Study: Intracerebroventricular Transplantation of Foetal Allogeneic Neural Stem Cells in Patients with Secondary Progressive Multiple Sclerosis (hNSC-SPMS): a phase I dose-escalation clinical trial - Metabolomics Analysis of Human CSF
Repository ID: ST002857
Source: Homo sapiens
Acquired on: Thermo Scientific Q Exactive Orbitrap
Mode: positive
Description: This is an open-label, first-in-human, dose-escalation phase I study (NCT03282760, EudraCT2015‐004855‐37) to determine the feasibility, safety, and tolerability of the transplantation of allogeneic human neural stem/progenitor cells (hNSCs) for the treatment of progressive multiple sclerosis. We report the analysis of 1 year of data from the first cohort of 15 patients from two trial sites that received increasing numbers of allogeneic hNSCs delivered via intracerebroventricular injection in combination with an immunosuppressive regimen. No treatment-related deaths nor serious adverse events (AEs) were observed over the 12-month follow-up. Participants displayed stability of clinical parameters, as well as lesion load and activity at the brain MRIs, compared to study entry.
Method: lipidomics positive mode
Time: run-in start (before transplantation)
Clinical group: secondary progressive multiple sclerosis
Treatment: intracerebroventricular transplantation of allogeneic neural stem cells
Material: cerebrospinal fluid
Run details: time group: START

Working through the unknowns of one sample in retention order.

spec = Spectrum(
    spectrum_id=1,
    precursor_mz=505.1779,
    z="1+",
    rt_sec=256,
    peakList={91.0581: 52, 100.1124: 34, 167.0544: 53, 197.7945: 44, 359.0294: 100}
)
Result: Likely siloxane background ion. Confidence 0.95.

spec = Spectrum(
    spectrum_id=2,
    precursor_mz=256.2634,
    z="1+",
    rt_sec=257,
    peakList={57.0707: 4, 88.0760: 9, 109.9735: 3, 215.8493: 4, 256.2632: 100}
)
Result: Ion C16H34NO+, likely [M+H]+ of C16H33NO; structure open. Confidence 0.72.
Possible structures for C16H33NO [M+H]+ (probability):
- 4-Dodecylmorpholine, CCCCCCCCCCCCN1CCOCC1 0.40
- something else 0.60
Annotated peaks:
- 57.0707: C4H9+
- 88.0760: C4H10NO+
- 256.2632: precursor

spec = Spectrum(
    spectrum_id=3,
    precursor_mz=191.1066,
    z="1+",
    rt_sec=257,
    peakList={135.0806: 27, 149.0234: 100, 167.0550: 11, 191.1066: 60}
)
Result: Ion formula C12H15O2+; adduct and structure open. This ion alone may not settle the call. Much of the strong signal is not assigned to this ion.

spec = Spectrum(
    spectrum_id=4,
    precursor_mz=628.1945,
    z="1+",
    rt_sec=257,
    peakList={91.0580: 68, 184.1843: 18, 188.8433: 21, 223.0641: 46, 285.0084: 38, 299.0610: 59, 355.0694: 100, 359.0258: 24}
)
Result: Likely siloxane background ion. Confidence 0.95.

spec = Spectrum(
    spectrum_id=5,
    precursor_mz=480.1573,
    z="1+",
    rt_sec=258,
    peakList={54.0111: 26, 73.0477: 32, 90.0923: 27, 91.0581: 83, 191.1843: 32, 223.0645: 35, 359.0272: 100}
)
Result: Likely siloxane background ion. Confidence 0.95.

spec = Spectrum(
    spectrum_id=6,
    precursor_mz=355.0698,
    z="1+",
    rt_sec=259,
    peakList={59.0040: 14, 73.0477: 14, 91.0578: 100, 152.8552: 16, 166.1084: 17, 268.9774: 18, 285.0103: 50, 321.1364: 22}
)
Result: Likely siloxane background ion. Confidence 0.95.

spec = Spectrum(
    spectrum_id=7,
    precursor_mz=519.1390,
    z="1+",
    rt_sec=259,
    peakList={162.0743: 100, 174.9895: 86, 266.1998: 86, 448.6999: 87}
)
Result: Likely siloxane background ion. A better scan would help confirm this. Confidence 0.93.

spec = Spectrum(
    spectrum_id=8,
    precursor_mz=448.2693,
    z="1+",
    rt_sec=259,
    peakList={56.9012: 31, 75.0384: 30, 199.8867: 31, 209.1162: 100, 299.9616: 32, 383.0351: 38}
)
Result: Best ion formula, uncertain: C25H38NO6+. A better scan would help confirm this. Much of the strong signal is not assigned to this ion.
